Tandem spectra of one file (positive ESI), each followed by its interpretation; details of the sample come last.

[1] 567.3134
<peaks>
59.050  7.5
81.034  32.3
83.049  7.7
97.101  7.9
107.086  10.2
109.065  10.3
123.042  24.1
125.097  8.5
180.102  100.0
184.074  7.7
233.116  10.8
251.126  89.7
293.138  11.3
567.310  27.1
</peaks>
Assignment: Small ions: 125.097 C8H13O+, 107.086 C8H11+, 97.101 C7H13+, 83.049 C5H7O+, 81.034 C5H5O+, 59.050 C3H7O+. No confident formula. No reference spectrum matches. Retention time: 4.8 min.

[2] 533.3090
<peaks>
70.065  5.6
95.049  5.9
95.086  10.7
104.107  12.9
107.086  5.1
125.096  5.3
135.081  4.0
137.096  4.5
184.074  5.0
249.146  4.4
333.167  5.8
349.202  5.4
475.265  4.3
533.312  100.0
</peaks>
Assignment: Small ions: 135.081 C9H11O+, 125.096 C8H13O+, 107.086 C8H11+, 104.107 C5H14NO+, 95.086 C7H11+, 95.049 C6H7O+, 70.065 C4H8N+. Commonly read as 104.107 (choline), 70.065 (proline immonium), though other structures fit. No confident formula. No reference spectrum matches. Retention time: 4.8 min.

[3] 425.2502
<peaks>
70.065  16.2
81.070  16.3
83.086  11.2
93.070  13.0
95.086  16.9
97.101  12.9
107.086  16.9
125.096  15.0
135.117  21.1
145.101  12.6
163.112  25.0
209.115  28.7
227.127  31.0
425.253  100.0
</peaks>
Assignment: Small ions: 163.112 C11H15O+, 145.101 C11H13+, 135.117 C10H15+, 125.096 C8H13O+, 107.086 C8H11+, 97.101 C7H13+, 95.086 C7H11+, 93.070 C7H9+, 83.086 C6H11+, 81.070 C6H9+, 70.065 C4H8N+. Commonly read as 70.065 (proline immonium), though other structures fit. No confident formula. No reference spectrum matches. Retention time: 4.8 min.

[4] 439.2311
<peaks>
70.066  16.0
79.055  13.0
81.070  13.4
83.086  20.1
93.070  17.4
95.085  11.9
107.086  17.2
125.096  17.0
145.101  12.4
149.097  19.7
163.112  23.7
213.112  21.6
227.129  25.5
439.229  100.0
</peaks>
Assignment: Small ions: 163.112 C11H15O+, 149.097 C10H13O+, 145.101 C11H13+, 125.096 C8H13O+, 107.086 C8H11+, 95.085 C7H11+, 93.070 C7H9+, 83.086 C6H11+, 81.070 C6H9+, 79.055 C6H7+, 70.066 C4H8N+. Commonly read as 70.066 (proline immonium), though other structures fit. No confident formula. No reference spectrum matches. Retention time: 4.8 min.

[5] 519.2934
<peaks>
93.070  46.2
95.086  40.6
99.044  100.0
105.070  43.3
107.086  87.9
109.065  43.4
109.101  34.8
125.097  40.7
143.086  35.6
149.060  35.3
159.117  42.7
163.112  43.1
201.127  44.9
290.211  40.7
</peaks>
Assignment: C27H44NaO8+; most likely C27H44O8 as [M+Na]+. No structure assigned. A better scan would help confirm this. (p = 0.71). Retention time: 4.8 min.
Fragment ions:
93.070 C7H9+
95.086 C7H11+
99.044 C5H7O2+
105.070 C8H9+
107.086 C8H11+
109.065 C7H9O+
109.101 C8H13+
125.097 C8H13O+
143.086 C11H11+
149.060 C9H9O2+
159.117 C12H15+
163.112 C11H15O+
201.127 C14H17O+
Candidates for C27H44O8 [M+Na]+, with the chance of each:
muristerone a, CC(C)CCC(O)C(C)(O)C1CCC2(O)C3=CC(=O)C4(O)CC(O)C(O)CC4(C)C3C(O)CC12C: 5%
CC(C)(O)CCC(O)C(C)(O)C1CCC2(O)C3=CC(=O)C4(O)CC(O)C(O)CC4(C)C3CCC12C: 4%
Turkesterone, CC(C)(O)CCC(O)C(C)(O)C1CCC2(O)C3=CC(=O)C4CC(O)C(O)CC4(C)C3C(O)CC12C: 4%
none of these: 87%

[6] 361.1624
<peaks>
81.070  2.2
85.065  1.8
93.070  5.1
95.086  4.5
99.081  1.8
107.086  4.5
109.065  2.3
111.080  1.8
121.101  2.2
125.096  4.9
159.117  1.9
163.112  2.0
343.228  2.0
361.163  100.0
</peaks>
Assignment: C18H26NaO6+; most likely C18H26O6 as [M+Na]+. No structure assigned. A better scan would help confirm this. (p = 0.78). Retention time: 4.8 min.
Fragment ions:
81.070 C6H9+
85.065 C5H9O+
93.070 C7H9+
95.086 C7H11+
99.081 C6H11O+
107.086 C8H11+
109.065 C7H9O+
111.080 C7H11O+
121.101 C9H13+
125.096 C8H13O+
159.117 C12H15+
163.112 C11H15O+
361.163 C18H26NaO6+ (precursor)

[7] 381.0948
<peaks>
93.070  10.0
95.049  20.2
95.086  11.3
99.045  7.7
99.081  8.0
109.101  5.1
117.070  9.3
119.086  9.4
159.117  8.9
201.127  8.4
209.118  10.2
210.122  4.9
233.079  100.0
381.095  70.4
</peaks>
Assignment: Candidate ion formulas, none certain: C14H22O10P+, score 0.63; C19H18NaO7+, score 0.33. Under C14H22O10P+: main product ions: 233.079 C6H18O7P+, 209.118 C12H17O3+, 201.127 C14H17O+, 159.117 C12H15+, 119.086 C9H11+, 117.070 C9H9+, 109.101 C8H13+, 99.081 C6H11O+, 99.045 C5H7O2+, 95.086 C7H11+, 95.049 C6H7O+, 93.070 C7H9+. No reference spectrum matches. Retention time: 4.8 min.

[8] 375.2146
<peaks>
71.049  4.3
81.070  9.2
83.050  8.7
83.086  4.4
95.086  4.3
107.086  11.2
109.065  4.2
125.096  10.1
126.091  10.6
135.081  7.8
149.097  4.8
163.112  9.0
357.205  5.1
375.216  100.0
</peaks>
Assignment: Precursor loses H2O to 357.205. Small ions: 163.112 C11H15O+, 149.097 C10H13O+, 135.081 C9H11O+, 126.091 C7H12NO+, 125.096 C8H13O+, 109.065 C7H9O+, 107.086 C8H11+, 95.086 C7H11+, 83.086 C6H11+, 83.050 C5H7O+, 81.070 C6H9+, 71.049 C4H7O+. No confident formula. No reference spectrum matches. Retention time: 4.8 min.

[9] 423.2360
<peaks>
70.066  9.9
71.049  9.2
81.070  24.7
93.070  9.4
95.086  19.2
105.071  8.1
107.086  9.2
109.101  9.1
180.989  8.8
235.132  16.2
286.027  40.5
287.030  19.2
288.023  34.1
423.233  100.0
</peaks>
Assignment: Small ions: 109.101 C8H13+, 107.086 C8H11+, 105.071 C8H9+, 95.086 C7H11+, 93.070 C7H9+, 81.070 C6H9+, 71.049 C4H7O+, 70.066 C4H8N+. Commonly read as 70.066 (proline immonium), though other structures fit. No confident formula. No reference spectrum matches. Retention time: 4.8 min.

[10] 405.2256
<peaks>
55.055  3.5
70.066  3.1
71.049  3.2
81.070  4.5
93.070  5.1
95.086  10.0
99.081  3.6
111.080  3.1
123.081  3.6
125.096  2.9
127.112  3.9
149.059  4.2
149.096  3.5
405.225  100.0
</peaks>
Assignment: Small ions: 127.112 C8H15O+, 123.081 C8H11O+, 111.080 C7H11O+, 99.081 C6H11O+, 95.086 C7H11+, 93.070 C7H9+, 81.070 C6H9+, 71.049 C4H7O+, 70.066 C4H8N+, 55.055 C4H7+. Commonly read as 70.066 (proline immonium), though other structures fit. No confident formula. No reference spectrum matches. Retention time: 4.8 min.

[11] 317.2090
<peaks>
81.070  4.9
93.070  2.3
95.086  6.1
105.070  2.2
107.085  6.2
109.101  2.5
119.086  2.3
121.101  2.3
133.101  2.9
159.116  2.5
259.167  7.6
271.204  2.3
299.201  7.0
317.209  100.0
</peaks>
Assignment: Precursor loses CH2O2 to 271.204. Small ions: 133.101 C10H13+, 121.101 C9H13+, 119.086 C9H11+, 109.101 C8H13+, 107.085 C8H11+, 105.070 C8H9+, 95.086 C7H11+, 93.070 C7H9+, 81.070 C6H9+. No confident formula. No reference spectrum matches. Retention time: 4.8 min.

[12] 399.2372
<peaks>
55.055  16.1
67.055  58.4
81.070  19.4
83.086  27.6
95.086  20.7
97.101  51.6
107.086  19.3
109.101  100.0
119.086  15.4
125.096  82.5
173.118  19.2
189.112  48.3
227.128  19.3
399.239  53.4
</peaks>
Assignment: C21H35O7+; most likely C21H34O7 as [M+H]+. No structure assigned. (p = 0.72). Retention time: 4.8 min.
Fragment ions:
55.055 C4H7+
67.055 C5H7+
81.070 C6H9+
83.086 C6H11+
95.086 C7H11+
97.101 C7H13+
107.086 C8H11+
109.101 C8H13+
119.086 C9H11+
125.096 C8H13O+
173.118 C9H17O3+
189.112 C9H17O4+
227.128 C12H19O4+
399.239 C21H35O7+ (precursor)

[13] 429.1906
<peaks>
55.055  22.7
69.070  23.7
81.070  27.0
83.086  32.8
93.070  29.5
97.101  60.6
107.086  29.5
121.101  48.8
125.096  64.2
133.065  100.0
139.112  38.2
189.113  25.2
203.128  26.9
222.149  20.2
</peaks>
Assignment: Candidate ion formulas, none certain: C24H29O7+, score 0.88. Under C24H29O7+: fragment formulas: 203.128 C10H19O4+, 189.113 C9H17O4+, 139.112 C9H15O+, 133.065 C9H9O+, 125.096 C8H13O+, 121.101 C9H13+, 107.086 C8H11+, 97.101 C7H13+, 93.070 C7H9+, 83.086 C6H11+, 81.070 C6H9+, 69.070 C5H9+, 55.055 C4H7+. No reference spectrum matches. Retention time: 4.8 min.

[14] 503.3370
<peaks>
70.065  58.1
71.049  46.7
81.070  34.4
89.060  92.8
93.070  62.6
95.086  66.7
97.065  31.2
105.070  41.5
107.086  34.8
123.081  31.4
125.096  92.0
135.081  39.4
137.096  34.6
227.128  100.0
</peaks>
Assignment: Small ions: 137.096 C9H13O+, 135.081 C9H11O+, 125.096 C8H13O+, 123.081 C8H11O+, 107.086 C8H11+, 105.070 C8H9+, 97.065 C6H9O+, 95.086 C7H11+, 93.070 C7H9+, 89.060 C4H9O2+, 81.070 C6H9+, 71.049 C4H7O+, 70.065 C4H8N+. Commonly read as 89.060 (polyethylene glycol unit), 70.065 (proline immonium), though other structures fit. No confident formula. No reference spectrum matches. Retention time: 4.9 min.

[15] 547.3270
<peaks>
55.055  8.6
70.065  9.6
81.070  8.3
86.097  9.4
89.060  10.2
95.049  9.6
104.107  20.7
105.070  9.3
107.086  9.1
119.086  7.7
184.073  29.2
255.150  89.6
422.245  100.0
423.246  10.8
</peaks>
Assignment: C32H43N4O4+; most likely C32H42N4O4 as [M+H]+. No structure assigned. A better scan would help confirm this. (p = 0.72). Retention time: 4.9 min.
Fragment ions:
55.055 C4H7+
70.065 C4H8N+
81.070 C6H9+
86.097 C5H12N+
95.049 C6H7O+
104.107 C5H14NO+
105.070 C8H9+
107.086 C8H11+
119.086 C9H11+
184.073 C9H12O4+•
255.150 C16H19N2O+
422.245 C25H32N3O3+

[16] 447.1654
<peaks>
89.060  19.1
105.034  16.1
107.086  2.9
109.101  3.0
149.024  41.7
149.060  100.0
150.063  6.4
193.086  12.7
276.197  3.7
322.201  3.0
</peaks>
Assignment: Best ion formula, uncertain: C23H27O9+. (p = 0.60). Retention time: 4.9 min.
Fragment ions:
89.060 C4H9O2+
105.034 C7H5O+
149.024 C8H5O3+
149.060 C9H9O2+
193.086 C11H13O3+

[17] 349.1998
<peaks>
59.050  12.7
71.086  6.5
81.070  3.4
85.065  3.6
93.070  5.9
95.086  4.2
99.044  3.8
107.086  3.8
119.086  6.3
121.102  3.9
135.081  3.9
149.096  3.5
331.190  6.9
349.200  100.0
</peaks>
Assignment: Precursor loses H2O to 331.190. Small ions: 135.081 C9H11O+, 121.102 C9H13+, 119.086 C9H11+, 107.086 C8H11+, 99.044 C5H7O2+, 95.086 C7H11+, 93.070 C7H9+, 85.065 C5H9O+, 81.070 C6H9+, 71.086 C5H11+, 59.050 C3H7O+. No confident formula. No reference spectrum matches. Retention time: 4.9 min.

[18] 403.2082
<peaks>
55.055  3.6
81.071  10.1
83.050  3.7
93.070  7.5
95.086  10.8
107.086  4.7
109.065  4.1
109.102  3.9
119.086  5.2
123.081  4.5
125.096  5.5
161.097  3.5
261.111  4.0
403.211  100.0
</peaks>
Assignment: Best ion formula, uncertain: C21H32NaO6+. A better scan would help confirm this. (p = 0.79). Retention time: 4.9 min.
Fragment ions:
55.055 C4H7+
81.071 C6H9+
83.050 C5H7O+
93.070 C7H9+
95.086 C7H11+
107.086 C8H11+
109.065 C7H9O+
109.102 C8H13+
119.086 C9H11+
123.081 C8H11O+
125.096 C8H13O+
161.097 C11H13O+
261.111 C15H17O4+
403.211 C21H32NaO6+ (precursor)

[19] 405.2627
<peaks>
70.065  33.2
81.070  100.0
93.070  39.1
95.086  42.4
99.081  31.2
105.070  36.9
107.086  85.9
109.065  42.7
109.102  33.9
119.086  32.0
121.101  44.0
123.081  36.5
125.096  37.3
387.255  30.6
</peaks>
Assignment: Small ions: 125.096 C8H13O+, 123.081 C8H11O+, 121.101 C9H13+, 119.086 C9H11+, 109.102 C8H13+, 109.065 C7H9O+, 107.086 C8H11+, 105.070 C8H9+, 99.081 C6H11O+, 95.086 C7H11+, 93.070 C7H9+, 81.070 C6H9+, 70.065 C4H8N+. Commonly read as 70.065 (proline immonium), though other structures fit. No confident formula. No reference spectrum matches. Retention time: 4.9 min.

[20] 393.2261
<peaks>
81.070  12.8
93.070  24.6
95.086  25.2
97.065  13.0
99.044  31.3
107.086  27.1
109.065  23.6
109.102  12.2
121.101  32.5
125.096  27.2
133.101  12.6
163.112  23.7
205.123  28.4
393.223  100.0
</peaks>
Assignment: Best ion formula, uncertain: C20H34NaO6+. (p = 0.63). Retention time: 4.9 min.
Fragment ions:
81.070 C6H9+
93.070 C7H9+
95.086 C7H11+
97.065 C6H9O+
99.044 C5H7O2+
107.086 C8H11+
109.065 C7H9O+
109.102 C8H13+
121.101 C9H13+
125.096 C8H13O+
133.101 C10H13+
163.112 C11H15O+
205.123 C13H17O2+
393.223 C20H34NaO6+ (precursor)

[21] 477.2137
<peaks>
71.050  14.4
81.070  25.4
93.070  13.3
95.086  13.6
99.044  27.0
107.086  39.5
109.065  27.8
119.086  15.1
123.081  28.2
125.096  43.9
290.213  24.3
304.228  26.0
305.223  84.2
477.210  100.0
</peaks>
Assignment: Small ions: 125.096 C8H13O+, 123.081 C8H11O+, 119.086 C9H11+, 109.065 C7H9O+, 107.086 C8H11+, 99.044 C5H7O2+, 95.086 C7H11+, 93.070 C7H9+, 81.070 C6H9+, 71.050 C4H7O+. No confident formula. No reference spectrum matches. Retention time: 4.9 min.

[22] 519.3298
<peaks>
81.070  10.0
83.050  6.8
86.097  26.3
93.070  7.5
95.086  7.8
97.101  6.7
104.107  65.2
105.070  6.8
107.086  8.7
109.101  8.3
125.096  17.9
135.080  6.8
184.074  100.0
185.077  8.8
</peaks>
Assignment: Small ions: 125.096 C8H13O+, 109.101 C8H13+, 107.086 C8H11+, 105.070 C8H9+, 104.107 C5H14NO+, 97.101 C7H13+, 95.086 C7H11+, 93.070 C7H9+, 86.097 C5H12N+, 83.050 C5H7O+, 81.070 C6H9+. Commonly read as 104.107 (choline), though other structures fit. No confident formula. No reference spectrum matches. Retention time: 5.0 min.

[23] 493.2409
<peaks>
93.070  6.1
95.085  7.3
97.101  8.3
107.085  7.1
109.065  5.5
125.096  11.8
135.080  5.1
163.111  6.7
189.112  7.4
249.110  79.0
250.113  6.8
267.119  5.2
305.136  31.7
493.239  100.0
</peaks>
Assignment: C24H38NaO9+; most likely C24H38O9 as [M+Na]+. No structure assigned. (p = 0.84). Retention time: 5.0 min.
Fragment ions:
93.070 C7H9+
95.085 C7H11+
97.101 C7H13+
107.085 C8H11+
109.065 C7H9O+
125.096 C8H13O+
135.080 C9H11O+
163.111 C11H15O+
189.112 C9H17O4+
249.110 C12H18NaO4+
305.136 C15H22NaO5+
493.239 C24H38NaO9+ (precursor)

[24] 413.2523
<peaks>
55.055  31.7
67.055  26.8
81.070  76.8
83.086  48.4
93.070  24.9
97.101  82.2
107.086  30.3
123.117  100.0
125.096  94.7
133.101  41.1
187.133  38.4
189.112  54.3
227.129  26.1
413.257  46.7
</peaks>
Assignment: Best ion formula, uncertain: C22H37O7+. (p = 0.56). Retention time: 5.0 min.
Fragment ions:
55.055 C4H7+
67.055 C5H7+
81.070 C6H9+
83.086 C6H11+
93.070 C7H9+
97.101 C7H13+
107.086 C8H11+
123.117 C9H15+
125.096 C8H13O+
133.101 C10H13+
187.133 C10H19O3+
189.112 C9H17O4+
227.129 C12H19O4+
413.257 C22H37O7+ (precursor)

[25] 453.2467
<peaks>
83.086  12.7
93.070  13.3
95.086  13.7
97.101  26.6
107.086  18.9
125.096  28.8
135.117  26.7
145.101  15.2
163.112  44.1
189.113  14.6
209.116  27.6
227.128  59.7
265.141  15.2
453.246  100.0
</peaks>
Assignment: Possibly a dimer of the ion at 227.128. Small ions: 163.112 C11H15O+, 145.101 C11H13+, 135.117 C10H15+, 125.096 C8H13O+, 107.086 C8H11+, 97.101 C7H13+, 95.086 C7H11+, 93.070 C7H9+, 83.086 C6H11+. No confident formula. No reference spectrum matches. Retention time: 5.0 min.

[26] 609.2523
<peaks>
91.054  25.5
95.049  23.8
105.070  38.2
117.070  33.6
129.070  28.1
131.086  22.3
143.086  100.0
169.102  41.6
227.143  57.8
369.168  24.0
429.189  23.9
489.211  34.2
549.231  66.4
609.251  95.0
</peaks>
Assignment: C28H42NaO13+; most likely C28H42O13 as [M+Na]+. No structure assigned. (p = 0.85). Retention time: 5.0 min.
Fragment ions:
91.054 C7H7+
95.049 C6H7O+
105.070 C8H9+
117.070 C9H9+
129.070 C10H9+
131.086 C10H11+
143.086 C11H11+
169.102 C13H13+
227.143 C16H19O+
369.168 C20H26NaO5+
429.189 C22H30NaO7+
549.231 C26H38NaO11+ loss of C2H4O2
609.251 C28H42NaO13+ (precursor)

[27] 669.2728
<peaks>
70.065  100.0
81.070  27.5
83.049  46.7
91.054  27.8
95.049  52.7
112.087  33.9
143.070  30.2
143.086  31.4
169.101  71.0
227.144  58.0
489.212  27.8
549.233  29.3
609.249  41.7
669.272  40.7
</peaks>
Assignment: Precursor loses C6H12O6 to 489.212. Small ions: 169.101 C13H13+, 143.086 C11H11+, 143.070 C7H11O3+, 112.087 C5H10N3+, 95.049 C6H7O+, 91.054 C7H7+, 83.049 C5H7O+, 81.070 C6H9+, 70.065 C4H8N+. Commonly read as 91.054 (benzyl or tropylium), 70.065 (proline immonium), though other structures fit. No confident formula. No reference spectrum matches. Retention time: 5.0 min.

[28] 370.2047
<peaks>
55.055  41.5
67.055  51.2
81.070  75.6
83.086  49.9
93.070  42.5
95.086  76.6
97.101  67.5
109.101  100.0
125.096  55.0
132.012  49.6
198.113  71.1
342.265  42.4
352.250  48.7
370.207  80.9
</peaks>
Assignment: Best ion formula, uncertain: C19H32NO4S+. A better scan would help confirm this. (p = 0.81). Retention time: 5.0 min.
Fragment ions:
55.055 C4H7+
67.055 C5H7+
81.070 C6H9+
83.086 C6H11+
93.070 C7H9+
95.086 C7H11+
97.101 C7H13+
109.101 C8H13+
125.096 C8H13O+
132.012 C4H6NO2S+
198.113 C10H16NO3+
370.207 C19H32NO4S+ (precursor)

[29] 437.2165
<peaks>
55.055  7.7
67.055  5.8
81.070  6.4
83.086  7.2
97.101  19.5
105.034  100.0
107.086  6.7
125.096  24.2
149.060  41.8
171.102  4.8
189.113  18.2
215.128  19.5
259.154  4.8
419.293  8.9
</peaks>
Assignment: Best ion formula, uncertain: C23H33O8+. (p = 0.63). Retention time: 5.0 min.
Fragment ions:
55.055 C4H7+
67.055 C5H7+
81.070 C6H9+
83.086 C6H11+
97.101 C7H13+
105.034 C7H5O+
107.086 C8H11+
125.096 C8H13O+
149.060 C9H9O2+
171.102 C9H15O3+
189.113 C9H17O4+
215.128 C11H19O4+
259.154 C13H23O5+

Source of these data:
Sample origin: Homo sapiens
Acquired on: Q Exactive
Preparation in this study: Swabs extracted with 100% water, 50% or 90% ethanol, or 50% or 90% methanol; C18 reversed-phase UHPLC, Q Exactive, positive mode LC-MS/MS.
Method: C18 RP-UHPLC Q Exactive positive
Extract: 50% methanol
Material: feces
Swab type: S3
Project: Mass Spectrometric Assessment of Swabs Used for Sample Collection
